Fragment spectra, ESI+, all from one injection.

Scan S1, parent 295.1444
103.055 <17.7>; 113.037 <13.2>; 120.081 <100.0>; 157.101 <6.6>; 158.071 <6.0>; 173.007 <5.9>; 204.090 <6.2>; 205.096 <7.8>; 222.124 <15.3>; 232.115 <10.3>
Best ion formula, uncertain: C18H19N2O2+. Estimated probability 0.54. It comes off at 4.1 min.
Peaks: m/z 120.081 C8H10N+ | m/z 157.101 C12H13+ | m/z 205.096 C11H13N2O2+ (C7H6 lost)
Possible structures for C18H20N2O3 [M+H-H2O]+ (probability): Phe-Phe, NC(Cc1ccccc1)C(=O)NC(Cc1ccccc1)C(=O)O (10%) | other (90%)

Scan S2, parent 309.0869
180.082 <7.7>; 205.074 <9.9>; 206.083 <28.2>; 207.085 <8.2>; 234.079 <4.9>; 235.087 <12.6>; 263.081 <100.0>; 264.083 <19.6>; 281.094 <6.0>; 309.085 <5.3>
Likely Flazin, O=C(O)c1cc2c([nH]c3ccccc32)c(-c2ccc(CO)o2)n1 (C17H12N2O4, [M+H]+). Class: Harmala alkaloids. Estimated probability 0.81. It comes off at 4.1 min.
Peaks: m/z 206.083 C14H10N2+• | m/z 235.087 C15H11N2O+ (C2H2O3 lost) | m/z 263.081 C16H11N2O2+ (CH2O2 lost) | m/z 309.085 precursor
Possible structures for C17H12N2O4 [M+H]+ (probability): Flazin, O=C(O)c1cc2c([nH]c3ccccc32)c(-c2ccc(CO)o2)n1 (81%) | other (19%)

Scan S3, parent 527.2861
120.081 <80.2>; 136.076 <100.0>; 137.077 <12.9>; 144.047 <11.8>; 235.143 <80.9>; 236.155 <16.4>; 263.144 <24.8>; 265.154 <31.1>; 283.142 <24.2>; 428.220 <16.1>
Best ion formula, uncertain: C28H39N4O6+. Estimated probability 0.81. It comes off at 4.1 min.
Peaks: m/z 120.081 C8H10N+ | m/z 136.076 C8H10NO+ | m/z 263.144 C19H19O+ | m/z 265.154 C14H21N2O3+ | m/z 283.142 C14H21NO5+•
Possible structures for C28H38N4O6 [M+H]+ (probability): Bilaid C, CC(C)C(NC(=O)C(N)Cc1ccc(O)cc1)C(=O)NC(C(=O)NC(Cc1ccccc1)C(=O)O)C(C)C (21%) | CC(C)C(N)C(=O)NC(Cc1ccc(O)cc1)C(=O)NC(Cc1ccccc1)C(=O)NC(C(=O)O)C(C)C (in silico) (4%) | other (75%)

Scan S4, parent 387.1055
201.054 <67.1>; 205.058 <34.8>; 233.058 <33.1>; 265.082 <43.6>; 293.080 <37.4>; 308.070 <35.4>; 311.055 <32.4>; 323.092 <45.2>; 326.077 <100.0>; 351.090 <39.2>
Best ion formula, uncertain: C20H19O8+. This scan alone may not settle the call. It comes off at 4.1 min.

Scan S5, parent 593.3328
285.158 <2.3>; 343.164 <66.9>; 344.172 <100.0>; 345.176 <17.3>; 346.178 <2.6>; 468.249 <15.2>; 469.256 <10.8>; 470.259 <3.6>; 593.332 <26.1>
C33H45N4O6+; most likely C33H44N4O6 as [M+H]+. No structure assigned. Class: Tetrapyrroles and derivatives. Estimated probability 0.74. It comes off at 4.1 min.
Peaks: m/z 343.164 C19H23N2O4+ | m/z 344.172 C19H24N2O4+• | m/z 468.249 C26H34N3O5+ | m/z 469.256 C26H35N3O5+• | m/z 593.332 precursor
Possible structures for C33H44N4O6 [M+H]+ (probability): CCC1=C(C)C(Cc2[nH]c(C=C3N=C(CC4NC(=O)C(C)C4CC)C(C)=C3CCC(=O)O)c(CCC(=O)O)c2C)NC1=O (in silico) (16%) | other (84%)

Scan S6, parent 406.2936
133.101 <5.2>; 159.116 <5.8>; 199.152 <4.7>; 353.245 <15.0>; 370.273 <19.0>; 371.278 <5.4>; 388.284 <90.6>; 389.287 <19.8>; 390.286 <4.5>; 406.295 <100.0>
C24H40NO4+; most likely C24H39NO4 as [M+H]+. No structure assigned. Class: Steroids and steroid derivatives. Estimated probability 0.76. It comes off at 4.2 min.
Peaks: m/z 133.101 C10H13+ | m/z 159.116 C12H15+ | m/z 370.273 C24H36NO2+ (2 H2O lost) | m/z 388.284 C24H38NO3+ (H2O lost) | m/z 406.295 precursor
Possible structures for C24H39NO4 [M+H]+ (probability): CC(CCC(=O)O)C1CCC2C3C(=NO)CC4CC(O)CCC4(C)C3CCC12C (13%) | CC(CCC(=O)O)C1CCC2C3NC(=O)CC4CC(O)CCC4(C)C3CCC12C (10%) | CC(CCC(=O)O)C1CCC2C3CCC4CC(O)CCC4(C)C3CC(=O)NC12C (6%) | CC(CCC(=O)O)C1CCC2C3C(N)C(=O)C4CC(O)CCC4(C)C3CCC12C (in silico) (6%) | CC(CCC(=O)O)C1CCC2C1(C)CCC1C3(C)CCC(O)CC3CC(=O)C12N (4%) | other (61%)

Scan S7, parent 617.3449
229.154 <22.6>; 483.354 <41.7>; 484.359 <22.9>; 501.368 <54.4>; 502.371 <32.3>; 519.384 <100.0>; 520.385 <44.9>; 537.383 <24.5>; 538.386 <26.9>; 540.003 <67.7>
The ion is C30H53N2O9S+. This scan alone may not settle the call. It comes off at 4.2 min.

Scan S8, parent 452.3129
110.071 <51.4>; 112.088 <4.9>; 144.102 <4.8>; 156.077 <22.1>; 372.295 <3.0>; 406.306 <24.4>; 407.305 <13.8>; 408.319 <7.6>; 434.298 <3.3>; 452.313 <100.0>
C24H42N3O5+; most likely C24H41N3O5 as [M+H]+. No structure assigned. Class: Carboxylic acids and derivatives. Estimated probability 0.88. It comes off at 4.3 min.
Peaks: m/z 110.071 C5H8N3+ | m/z 112.088 C5H10N3+ | m/z 144.102 C7H14NO2+ | m/z 156.077 C6H10N3O2+ | m/z 406.306 C23H40N3O3+ (CH2O2 lost) | m/z 452.313 precursor
Possible structures for C24H41N3O5 [M+H]+ (probability): O=C(O)CCCCCCCCCCCCCCCCC(=O)NC(Cc1cnc[nH]1)C(=O)O (in silico) (12%) | O=C(CCCCCCCC1OC1CCCCCCCCO)NC(Cc1cnc[nH]1)C(=O)O (in silico) (4%) | other (84%)

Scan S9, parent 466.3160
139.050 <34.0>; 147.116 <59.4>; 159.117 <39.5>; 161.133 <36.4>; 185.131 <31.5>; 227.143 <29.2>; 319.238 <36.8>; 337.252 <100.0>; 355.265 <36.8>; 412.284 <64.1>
The ion is C26H44NO6+. It comes off at 4.4 min.

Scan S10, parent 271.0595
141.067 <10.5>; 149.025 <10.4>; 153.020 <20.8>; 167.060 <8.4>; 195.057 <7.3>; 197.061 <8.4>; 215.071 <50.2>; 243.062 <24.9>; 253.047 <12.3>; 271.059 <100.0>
The ion is C15H11O5+. It comes off at 4.4 min.

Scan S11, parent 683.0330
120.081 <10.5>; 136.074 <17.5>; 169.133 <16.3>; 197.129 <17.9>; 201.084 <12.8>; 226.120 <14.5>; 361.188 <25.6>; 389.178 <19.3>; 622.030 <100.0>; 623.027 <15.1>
Fragments with one fitting formula: 120.081 C8H10N+. It comes off at 4.6 min.

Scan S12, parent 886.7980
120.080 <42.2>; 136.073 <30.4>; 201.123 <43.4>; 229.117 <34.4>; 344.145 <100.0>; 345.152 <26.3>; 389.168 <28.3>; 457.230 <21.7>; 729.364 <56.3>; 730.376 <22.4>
Fragments with one fitting formula: 120.080 C8H10N+. Possible markers: 120.080 (phenylalanine immonium). It comes off at 4.6 min.

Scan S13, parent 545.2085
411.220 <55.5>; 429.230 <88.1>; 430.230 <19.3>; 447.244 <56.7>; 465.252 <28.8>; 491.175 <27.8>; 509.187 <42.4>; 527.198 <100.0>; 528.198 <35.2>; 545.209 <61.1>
Losses from the precursor: H2O to 527.198, 2 H2O to 509.187, SO3 to 465.252. Ranked ion formulas (unconfirmed): C23H37N4O7S2+ (80% of fragment height). It comes off at 4.6 min.

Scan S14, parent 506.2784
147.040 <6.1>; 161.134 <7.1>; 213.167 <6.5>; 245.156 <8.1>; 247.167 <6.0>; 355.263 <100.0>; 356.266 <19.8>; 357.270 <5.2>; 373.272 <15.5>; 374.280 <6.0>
The ion is C24H44NO8S+. This scan alone may not settle the call. It comes off at 4.7 min.

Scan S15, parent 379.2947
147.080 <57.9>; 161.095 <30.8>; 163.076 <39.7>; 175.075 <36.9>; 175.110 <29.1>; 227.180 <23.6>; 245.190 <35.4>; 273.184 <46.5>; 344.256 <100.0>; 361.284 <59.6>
Best ion formula, uncertain: C22H39N2O3+. Estimated probability 0.54. It comes off at 4.8 min.
Peaks: m/z 147.080 C10H11O+ | m/z 161.095 C11H13O+ | m/z 163.076 C10H11O2+ | m/z 175.075 C11H11O2+ | m/z 245.190 C17H25O+ | m/z 361.284 C22H37N2O2+ (H2O lost)

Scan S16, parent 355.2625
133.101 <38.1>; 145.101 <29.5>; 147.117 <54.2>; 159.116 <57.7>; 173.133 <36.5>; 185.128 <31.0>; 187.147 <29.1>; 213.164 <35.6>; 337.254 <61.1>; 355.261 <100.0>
The ion is C24H35O2+. May be an in-source fragment. It comes off at 4.9 min.

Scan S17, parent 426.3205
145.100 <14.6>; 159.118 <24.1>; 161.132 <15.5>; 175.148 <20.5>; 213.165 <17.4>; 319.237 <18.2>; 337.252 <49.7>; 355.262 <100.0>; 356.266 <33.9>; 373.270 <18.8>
Tentatively cholic acid, CC(CCC(=O)O)C1CCC2C3C(O)CC4CC(O)CCC4(C)C3CC(O)C12C or a related isomer (C24H40O5, [M+NH4]+). Class: Steroids and steroid derivatives. This scan alone may not settle the call. Estimated probability 0.55. It comes off at 5.0 min.
Peaks: m/z 161.132 C12H17+ | m/z 175.148 C13H19+ | m/z 213.165 C16H21+ | m/z 337.252 C24H33O+ (H11NO4 lost) | m/z 355.262 C24H35O2+ (H9NO3 lost)
Possible structures for C24H40O5 [M+NH4]+ (probability): Muricholic acid, CC(CCC(=O)O)C1CCC2C3C(O)C(O)C4CC(O)CCC4(C)C3CCC12C (25%) | 1beta,3alpha,7alpha-Trihydroxy-5beta-cholan-24-oic Acid, CC(CCC(=O)O)C1CCC2C3C(O)CC4CC(O)CC(O)C4(C)C3CCC12C (11%) | 1,3,12-Trihydroxycholan-24-oic acid, CC(CCC(=O)O)C1CCC2C3CCC4CC(O)CC(O)C4(C)C3CC(O)C12C (7%) | cholic acid, CC(CCC(=O)O)C1CCC2C3C(O)CC4CC(O)CCC4(C)C3CC(O)C12C (6%) | avicholic acid, CC(CCC(=O)O)C1C(O)CC2C3C(O)CC4CC(O)CCC4(C)C3CCC21C (4%) | other (47%)

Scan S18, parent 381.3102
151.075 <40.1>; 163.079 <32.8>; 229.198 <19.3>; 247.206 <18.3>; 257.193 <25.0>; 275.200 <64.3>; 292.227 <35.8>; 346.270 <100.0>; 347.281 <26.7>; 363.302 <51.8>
The ion is C22H41N2O3+. This scan alone may not settle the call. It comes off at 5.1 min.

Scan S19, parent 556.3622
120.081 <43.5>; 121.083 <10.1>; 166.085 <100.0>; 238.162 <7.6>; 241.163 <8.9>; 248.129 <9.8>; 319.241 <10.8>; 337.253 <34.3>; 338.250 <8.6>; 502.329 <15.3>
[M+H]+ of C33H49NO6; probably Phe-CA, CC(CCC(=O)NC(Cc1ccccc1)C(=O)O)C1CCC2C3C(O)CC4CC(O)CCC4(C)C3CC(O)C12C or a near isomer. Class: Steroids and steroid derivatives. Estimated probability 0.90. It comes off at 5.2 min.
Peaks: m/z 120.081 C8H10N+ | m/z 166.085 C9H12NO2+ | m/z 248.129 C14H18NO3+ | m/z 319.241 C24H31+ | m/z 337.253 C24H33O+ | m/z 502.329 C33H44NO3+ (3 H2O lost)
Possible structures for C33H49NO6 [M+H]+ (probability): Phe-CA, CC(CCC(=O)NC(Cc1ccccc1)C(=O)O)C1CCC2C3C(O)CC4CC(O)CCC4(C)C3CC(O)C12C (10%) | Phe-gMCA, CC(CCC(=O)NC(Cc1ccccc1)C(=O)O)C1CCC2C3C(O)C(O)C4CC(O)CCC4(C)C3CCC12C (in silico) (3%) | other (87%)

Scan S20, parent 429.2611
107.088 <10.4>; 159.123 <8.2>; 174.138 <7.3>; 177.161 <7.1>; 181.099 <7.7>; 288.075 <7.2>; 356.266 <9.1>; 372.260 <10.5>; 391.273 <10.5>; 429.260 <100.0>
Best ion formula, uncertain: C24H38NaO5+. This scan alone may not settle the call. It comes off at 5.2 min.

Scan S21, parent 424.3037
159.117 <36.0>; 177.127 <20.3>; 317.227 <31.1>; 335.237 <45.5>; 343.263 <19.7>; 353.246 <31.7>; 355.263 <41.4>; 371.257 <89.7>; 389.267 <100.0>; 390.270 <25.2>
C24H42NO5+; most likely C24H38O5 as [M+NH4]+. No structure assigned. Class: Steroids and steroid derivatives. Estimated probability 0.94. It comes off at 5.2 min.
Peaks: m/z 159.117 C12H15+ | m/z 177.127 C12H17O+ | m/z 335.237 C24H31O+ (H11NO4 lost) | m/z 343.263 C23H35O2+ (CH7NO3 lost) | m/z 353.246 C24H33O2+ (H9NO3 lost) | m/z 371.257 C24H35O3+ (2 H2O + NH3 lost) | m/z 389.267 C24H37O4+ (H2O + NH3 lost)
Possible structures for C24H38O5 [M+NH4]+ (probability): CC(CCC(=O)O)C1CCC2C3C(O)C(=O)C4CC(O)CCC4(C)C3CCC12C (15%) | CC(CCC(=O)O)C1CCC2C3OC(=O)CC4CC(O)CCC4(C)C3CCC12C (4%) | 2beta,3beta-Dihydroxy-6-oxo-5alpha-cholan-24-oic Acid, CC(CCC(=O)O)C1CCC2C3CC(=O)C4CC(O)C(O)CC4(C)C3CCC12C (4%) | other (77%)

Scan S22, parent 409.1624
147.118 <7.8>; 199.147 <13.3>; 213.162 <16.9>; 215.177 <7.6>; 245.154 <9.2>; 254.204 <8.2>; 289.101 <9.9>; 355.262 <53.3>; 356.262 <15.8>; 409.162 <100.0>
Best ion formula, uncertain: C22H26NaO6+. This scan alone may not settle the call. It comes off at 5.2 min.

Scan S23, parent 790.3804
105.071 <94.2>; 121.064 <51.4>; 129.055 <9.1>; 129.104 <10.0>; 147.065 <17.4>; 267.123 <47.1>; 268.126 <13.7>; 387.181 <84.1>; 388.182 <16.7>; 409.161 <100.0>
Best ion formula, uncertain: C44H56NO12+. This ion alone may not settle the call. Estimated probability 0.61. It comes off at 5.3 min.
Peaks: m/z 105.071 C8H9+ | m/z 121.064 C8H9O+ | m/z 129.055 C6H9O3+ | m/z 147.065 C6H11O4+ | m/z 267.123 C14H19O5+ | m/z 387.181 C22H27O6+

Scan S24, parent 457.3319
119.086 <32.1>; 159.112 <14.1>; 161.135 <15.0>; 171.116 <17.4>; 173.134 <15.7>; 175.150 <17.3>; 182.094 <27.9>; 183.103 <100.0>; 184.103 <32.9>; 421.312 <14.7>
Best ion formula, uncertain: C29H45O4+. It comes off at 5.3 min.

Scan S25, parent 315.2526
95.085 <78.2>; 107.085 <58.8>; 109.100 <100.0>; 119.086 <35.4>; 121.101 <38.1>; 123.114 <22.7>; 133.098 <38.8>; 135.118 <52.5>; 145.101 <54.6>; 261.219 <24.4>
C18H35O4+; most likely C18H34O4 as [M+H]+. No structure assigned. Estimated probability 0.87. It comes off at 5.6 min.
Peaks: m/z 95.085 C7H11+ | m/z 107.085 C8H11+ | m/z 109.100 C8H13+ | m/z 119.086 C9H11+ | m/z 121.101 C9H13+ | m/z 145.101 C11H13+

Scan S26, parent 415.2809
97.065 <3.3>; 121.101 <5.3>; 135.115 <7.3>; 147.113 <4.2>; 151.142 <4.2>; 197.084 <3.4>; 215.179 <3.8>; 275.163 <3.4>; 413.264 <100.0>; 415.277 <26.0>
C24H40NaO4+; most likely C24H40O4 as [M+Na]+. No structure assigned. It comes off at 5.6 min.

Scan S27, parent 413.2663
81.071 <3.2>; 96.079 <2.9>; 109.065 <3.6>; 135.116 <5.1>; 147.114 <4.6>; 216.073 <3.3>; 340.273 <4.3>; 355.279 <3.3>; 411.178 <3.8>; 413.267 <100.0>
Best ion formula, uncertain: C24H38NaO4+. It comes off at 5.7 min.

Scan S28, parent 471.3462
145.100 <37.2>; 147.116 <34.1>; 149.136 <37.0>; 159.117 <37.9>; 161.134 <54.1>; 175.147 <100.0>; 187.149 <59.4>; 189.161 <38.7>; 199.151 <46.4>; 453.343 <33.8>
The ion is C30H47O4+. This scan alone may not settle the call. It comes off at 5.7 min.

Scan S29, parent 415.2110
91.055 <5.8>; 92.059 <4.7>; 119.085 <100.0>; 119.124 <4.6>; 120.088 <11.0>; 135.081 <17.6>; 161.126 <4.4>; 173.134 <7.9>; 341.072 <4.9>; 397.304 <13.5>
C24H31O6+; most likely C24H30O6 as [M+H]+. No structure assigned. Estimated probability 0.75. It comes off at 5.7 min.
Peaks: m/z 91.055 C7H7+ | m/z 119.085 C9H11+ | m/z 135.081 C9H11O+

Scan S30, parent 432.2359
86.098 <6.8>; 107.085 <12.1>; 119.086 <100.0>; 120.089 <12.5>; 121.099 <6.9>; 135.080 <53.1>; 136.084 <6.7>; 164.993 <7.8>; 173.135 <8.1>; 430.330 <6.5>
The ion is C24H34NO6+. This scan alone may not settle the call. Estimated probability 0.97. It comes off at 5.8 min.
Peaks: m/z 107.085 C8H11+ | m/z 119.086 C9H11+ | m/z 135.080 C9H11O+

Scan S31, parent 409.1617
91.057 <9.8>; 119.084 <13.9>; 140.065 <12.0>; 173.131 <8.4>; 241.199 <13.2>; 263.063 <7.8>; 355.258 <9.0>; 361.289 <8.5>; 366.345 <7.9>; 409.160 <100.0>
Best ion formula, uncertain: C22H26NaO6+. It comes off at 5.8 min.

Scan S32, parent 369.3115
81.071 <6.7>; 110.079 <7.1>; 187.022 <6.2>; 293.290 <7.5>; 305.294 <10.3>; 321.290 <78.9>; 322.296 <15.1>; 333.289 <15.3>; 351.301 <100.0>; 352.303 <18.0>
C21H41N2O3+; most likely C21H40N2O3 as [M+H]+. No structure assigned. Estimated probability 0.79. It comes off at 5.9 min.
Peaks: m/z 81.071 C6H9+ | m/z 305.294 C20H37N2+ (CH2O2 + H2O lost) | m/z 321.290 C20H37N2O+ (CH4O2 lost) | m/z 333.289 C21H37N2O+ (2 H2O lost) | m/z 351.301 C21H39N2O2+ (H2O lost)

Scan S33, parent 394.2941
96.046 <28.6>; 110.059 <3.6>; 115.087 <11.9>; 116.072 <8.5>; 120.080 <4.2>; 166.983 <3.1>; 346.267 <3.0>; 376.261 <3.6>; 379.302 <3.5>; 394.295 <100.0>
Best ion formula, uncertain: C23H40NO4+. This scan alone may not settle the call. It comes off at 5.9 min.

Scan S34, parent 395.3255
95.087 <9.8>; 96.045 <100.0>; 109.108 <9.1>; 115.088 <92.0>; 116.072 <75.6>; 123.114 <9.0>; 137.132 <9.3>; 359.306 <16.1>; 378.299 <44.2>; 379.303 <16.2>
Best ion formula, uncertain: C23H43N2O3+. This scan alone may not settle the call. It comes off at 5.9 min.

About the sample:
Organism: Mus musculus
Mass spectrometer: impact
Study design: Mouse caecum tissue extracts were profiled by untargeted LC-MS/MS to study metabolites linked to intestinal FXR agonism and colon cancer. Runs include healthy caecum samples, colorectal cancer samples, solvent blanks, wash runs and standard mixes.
Material: caecum tissue
Method: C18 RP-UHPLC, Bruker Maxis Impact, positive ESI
Extract: methanol-water (1:1)
Health: healthy
Project: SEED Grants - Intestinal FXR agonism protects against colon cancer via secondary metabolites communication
Keywords: SEED Grants, Mouse, GNPS, Metabolomics
Repository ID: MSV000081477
